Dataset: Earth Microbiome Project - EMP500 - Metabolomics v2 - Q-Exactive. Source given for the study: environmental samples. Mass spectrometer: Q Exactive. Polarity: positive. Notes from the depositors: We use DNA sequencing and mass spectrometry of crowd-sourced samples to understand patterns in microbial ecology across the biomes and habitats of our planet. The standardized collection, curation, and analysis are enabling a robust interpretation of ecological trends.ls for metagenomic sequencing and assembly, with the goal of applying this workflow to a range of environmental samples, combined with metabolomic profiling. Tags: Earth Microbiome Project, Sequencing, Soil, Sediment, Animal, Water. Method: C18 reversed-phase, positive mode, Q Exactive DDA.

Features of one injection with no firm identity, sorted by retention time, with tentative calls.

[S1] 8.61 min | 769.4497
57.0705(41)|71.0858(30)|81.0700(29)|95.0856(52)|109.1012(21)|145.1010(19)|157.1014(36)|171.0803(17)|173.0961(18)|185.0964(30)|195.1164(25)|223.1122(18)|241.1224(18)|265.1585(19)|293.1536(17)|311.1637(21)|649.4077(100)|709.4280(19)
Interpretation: Tentative composition C42H66NaO11+. Another ion of the same compound would help confirm this.
Peaks:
57.0705: C4H9+
71.0858: C5H11+
81.0700: C6H9+
95.0856: C7H11+
109.1012: C8H13+
157.1014: C12H13+
171.0803: C12H11O+
173.0961: C12H13O+
185.0964: C13H13O+
195.1164: C15H15+
223.1122: C16H15O+
241.1224: C16H17O2+
265.1585: C19H21O+
293.1536: C20H21O2+
311.1637: C20H23O3+
649.4077: C38H58NaO7+
709.4280: C40H62NaO9+ (loss of C2H4O2)

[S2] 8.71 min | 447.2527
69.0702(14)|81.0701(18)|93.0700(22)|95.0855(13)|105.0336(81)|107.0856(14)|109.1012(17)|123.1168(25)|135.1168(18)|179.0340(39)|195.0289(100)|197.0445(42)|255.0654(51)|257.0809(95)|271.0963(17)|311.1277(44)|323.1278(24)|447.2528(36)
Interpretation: By mass alone: 123.1168 C9H15+, 109.1012 C8H13+, 107.0856 C8H11+, 95.0855 C7H11+, 93.0700 C7H9+, 81.0701 C6H9+, 69.0702 C5H9+. Tentative formulas, best first: C21H39N2O6S+ 0.25. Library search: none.

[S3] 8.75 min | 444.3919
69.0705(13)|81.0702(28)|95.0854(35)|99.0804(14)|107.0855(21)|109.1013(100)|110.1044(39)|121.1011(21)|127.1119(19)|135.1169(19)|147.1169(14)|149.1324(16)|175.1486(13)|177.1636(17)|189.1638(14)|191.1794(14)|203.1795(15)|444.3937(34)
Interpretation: By mass alone: 149.1324 C11H17+, 147.1169 C11H15+, 127.1119 C8H15O+, 109.1013 C8H13+, 107.0855 C8H11+, 99.0804 C6H11O+, 95.0854 C7H11+, 81.0702 C6H9+. No confident formula. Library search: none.

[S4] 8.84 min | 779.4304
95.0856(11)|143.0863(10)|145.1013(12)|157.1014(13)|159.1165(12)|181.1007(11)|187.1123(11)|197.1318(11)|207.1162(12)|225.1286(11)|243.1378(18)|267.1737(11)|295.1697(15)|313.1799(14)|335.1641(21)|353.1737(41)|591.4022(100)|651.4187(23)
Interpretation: By mass alone: 157.1014 C12H13+, 95.0856 C7H11+. No confident formula. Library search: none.

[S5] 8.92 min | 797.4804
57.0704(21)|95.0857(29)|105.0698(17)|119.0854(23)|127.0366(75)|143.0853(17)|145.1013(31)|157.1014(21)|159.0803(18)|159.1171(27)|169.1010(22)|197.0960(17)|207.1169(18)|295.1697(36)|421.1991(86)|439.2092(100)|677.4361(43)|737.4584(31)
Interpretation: Neutral losses: C2H4O2 to 737.4584. By mass alone: 169.1010 C13H13+, 157.1014 C12H13+, 143.0853 C11H11+, 119.0854 C9H11+, 105.0698 C8H9+, 95.0857 C7H11+, 57.0704 C4H9+. No confident formula. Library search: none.

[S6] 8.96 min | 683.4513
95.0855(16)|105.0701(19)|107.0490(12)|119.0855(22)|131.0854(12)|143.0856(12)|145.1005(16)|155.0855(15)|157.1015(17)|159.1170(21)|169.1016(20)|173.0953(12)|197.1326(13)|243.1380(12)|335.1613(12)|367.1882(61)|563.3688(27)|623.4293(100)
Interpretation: Neutral losses: C2H4O2 to 623.4293. By mass alone: 169.1016 C13H13+, 157.1015 C12H13+, 155.0855 C12H11+, 143.0856 C11H11+, 131.0854 C10H11+, 119.0855 C9H11+, 107.0490 C7H7O+, 105.0701 C8H9+, 95.0855 C7H11+. No confident formula. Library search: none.

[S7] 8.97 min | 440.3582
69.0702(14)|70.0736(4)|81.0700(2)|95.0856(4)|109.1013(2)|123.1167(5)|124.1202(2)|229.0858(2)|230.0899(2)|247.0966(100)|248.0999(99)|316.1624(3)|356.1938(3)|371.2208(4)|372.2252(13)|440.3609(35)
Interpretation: Tentative composition C22H50NO7+. This spectrum alone may not be enough to confirm it. Much of the strong signal is not assigned to this ion.

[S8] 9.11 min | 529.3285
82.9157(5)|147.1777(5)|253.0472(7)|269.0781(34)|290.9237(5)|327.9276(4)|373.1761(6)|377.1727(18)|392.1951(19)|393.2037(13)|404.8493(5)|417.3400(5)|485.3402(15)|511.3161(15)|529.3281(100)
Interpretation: Tentative formulas, best first: C33H46NaO4+ 0.14. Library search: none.

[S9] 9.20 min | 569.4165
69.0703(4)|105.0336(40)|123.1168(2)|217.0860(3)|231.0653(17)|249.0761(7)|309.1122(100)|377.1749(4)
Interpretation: Tentative formulas, best first: C29H62O8P+ 0.15. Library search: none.

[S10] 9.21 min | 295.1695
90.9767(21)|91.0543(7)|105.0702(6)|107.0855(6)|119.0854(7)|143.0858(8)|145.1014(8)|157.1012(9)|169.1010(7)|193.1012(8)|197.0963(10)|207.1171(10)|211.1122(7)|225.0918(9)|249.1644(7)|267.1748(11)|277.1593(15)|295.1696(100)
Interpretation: Ion formula C20H23O2+; adduct and structure open.
Peaks:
91.0543: C7H7+
105.0702: C8H9+
107.0855: C8H11+
119.0854: C9H11+
143.0858: C11H11+
157.1012: C12H13+
169.1010: C13H13+
193.1012: C15H13+
197.0963: C14H13O+ (loss of C6H10O)
207.1171: C16H15+ (loss of C4H8O2)
211.1122: C15H15O+ (loss of C5H8O)
225.0918: C15H13O2+ (loss of C5H10)
249.1644: C19H21+ (loss of CH2O2)
267.1748: C19H23O+ (loss of CO)
277.1593: C20H21O+ (loss of H2O)
295.1696: C20H23O2+ precursor

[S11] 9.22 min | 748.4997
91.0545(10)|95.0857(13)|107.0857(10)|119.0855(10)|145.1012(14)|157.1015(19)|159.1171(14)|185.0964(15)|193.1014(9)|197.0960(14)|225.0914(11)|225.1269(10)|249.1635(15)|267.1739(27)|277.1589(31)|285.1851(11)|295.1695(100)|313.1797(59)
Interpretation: Tentative composition C42H70NO10+.
Peaks:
91.0545: C7H7+
95.0857: C7H11+
107.0857: C8H11+
119.0855: C9H11+
157.1015: C12H13+
185.0964: C13H13O+
193.1014: C15H13+
197.0960: C14H13O+
225.0914: C15H13O2+
225.1269: C16H17O+
249.1635: C19H21+
267.1739: C19H23O+
277.1589: C20H21O+
285.1851: C19H25O2+
295.1695: C20H23O2+
313.1797: C20H25O3+

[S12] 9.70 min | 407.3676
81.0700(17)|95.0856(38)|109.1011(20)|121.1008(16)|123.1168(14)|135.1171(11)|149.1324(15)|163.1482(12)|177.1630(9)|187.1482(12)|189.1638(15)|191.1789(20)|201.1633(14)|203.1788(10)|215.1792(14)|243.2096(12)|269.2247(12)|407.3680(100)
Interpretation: Tentative composition C30H47+.
Peaks:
81.0700: C6H9+
95.0856: C7H11+
109.1011: C8H13+
123.1168: C9H15+
149.1324: C11H17+
163.1482: C12H19+
177.1630: C13H21+
187.1482: C14H19+
189.1638: C14H21+
191.1789: C14H23+
201.1633: C15H21+
203.1788: C15H23+
215.1792: C16H23+
407.3680: C30H47+ precursor

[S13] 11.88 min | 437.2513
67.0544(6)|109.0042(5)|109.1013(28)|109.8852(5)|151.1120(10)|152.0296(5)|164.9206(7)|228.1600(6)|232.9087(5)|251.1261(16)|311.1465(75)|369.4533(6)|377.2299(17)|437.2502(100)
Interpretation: Tentative composition C22H38NaO7+.
Peaks:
67.0544: C5H7+
109.1013: C8H13+
151.1120: C10H15O+
251.1261: C12H20NaO4+
311.1465: C14H24NaO6+
377.2299: C20H34NaO5+ (loss of C2H4O2)
437.2502: C22H38NaO7+ precursor
